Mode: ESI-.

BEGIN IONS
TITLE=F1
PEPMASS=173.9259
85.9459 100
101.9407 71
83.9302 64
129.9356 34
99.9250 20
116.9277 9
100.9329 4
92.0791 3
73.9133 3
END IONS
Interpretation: Likely inorganic or metal-containing ion. Confidence 0.80. Elutes at 7.2 min. Collision energy 35.

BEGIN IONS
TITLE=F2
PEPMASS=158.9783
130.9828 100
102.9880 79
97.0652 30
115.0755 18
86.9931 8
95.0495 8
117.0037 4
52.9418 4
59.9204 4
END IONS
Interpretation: Probably not a sample metabolite as such: magnesium adduct ion, MgC3H3O6-. Confidence 0.86. Elutes at 7.0 min. Collision energy 35.

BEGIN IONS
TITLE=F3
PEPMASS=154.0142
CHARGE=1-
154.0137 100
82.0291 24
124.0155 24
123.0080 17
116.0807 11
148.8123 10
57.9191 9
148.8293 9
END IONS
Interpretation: Ion C6H4NO4-, likely [M-H]- of C6H5NO4; structure open. Elutes at 7.2 min. Collision energy 35.

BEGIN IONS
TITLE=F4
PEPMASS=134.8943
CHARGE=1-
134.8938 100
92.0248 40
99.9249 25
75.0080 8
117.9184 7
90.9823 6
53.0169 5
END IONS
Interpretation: Likely inorganic or metal-containing ion. This scan alone may not settle the call. Confidence 0.78. The spectrum may be mixed. Elutes at 6.8 min. Collision energy 35.

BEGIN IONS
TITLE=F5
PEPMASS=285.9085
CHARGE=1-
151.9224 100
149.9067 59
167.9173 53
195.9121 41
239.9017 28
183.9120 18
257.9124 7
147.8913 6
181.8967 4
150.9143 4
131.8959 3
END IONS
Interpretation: Likely inorganic or metal-containing ion. Confidence 0.80. Elutes at 7.0 min. Collision energy 35.

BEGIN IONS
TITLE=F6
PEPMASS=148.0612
120.0658 100 C4H10NO3-
70.0292 55 C3H4NO-
101.0302 19
137.0982 19
110.1276 19
79.9549 16
51.9900 14
54.0486 13
END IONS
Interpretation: Tentative composition C5H10NO4-. This scan alone may not settle the call. Confidence 0.88. Elutes at 7.1 min. Collision energy 35.

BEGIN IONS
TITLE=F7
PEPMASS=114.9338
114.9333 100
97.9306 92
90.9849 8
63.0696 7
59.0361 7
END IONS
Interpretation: Likely inorganic or metal-containing ion. Confidence 0.65. Elutes at 7.2 min. Collision energy 35.

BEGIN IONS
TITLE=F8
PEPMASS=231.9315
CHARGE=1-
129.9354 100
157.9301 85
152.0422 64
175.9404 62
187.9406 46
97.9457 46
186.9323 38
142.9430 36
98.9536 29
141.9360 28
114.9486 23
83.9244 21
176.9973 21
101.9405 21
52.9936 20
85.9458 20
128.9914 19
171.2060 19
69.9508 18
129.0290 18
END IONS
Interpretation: Likely inorganic or metal-containing ion. Confidence 0.80. Elutes at 7.0 min. Collision energy 35.

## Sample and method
Species: Homo sapiens
Instrument: Thermo Fusion Tribrid Orbitrap
Study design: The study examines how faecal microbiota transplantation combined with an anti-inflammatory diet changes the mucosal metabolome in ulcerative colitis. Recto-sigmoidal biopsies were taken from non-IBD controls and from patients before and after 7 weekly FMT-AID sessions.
Material: colon biopsy
Clinical group: non-IBD control
Treatment: none (non-IBD control)
Sample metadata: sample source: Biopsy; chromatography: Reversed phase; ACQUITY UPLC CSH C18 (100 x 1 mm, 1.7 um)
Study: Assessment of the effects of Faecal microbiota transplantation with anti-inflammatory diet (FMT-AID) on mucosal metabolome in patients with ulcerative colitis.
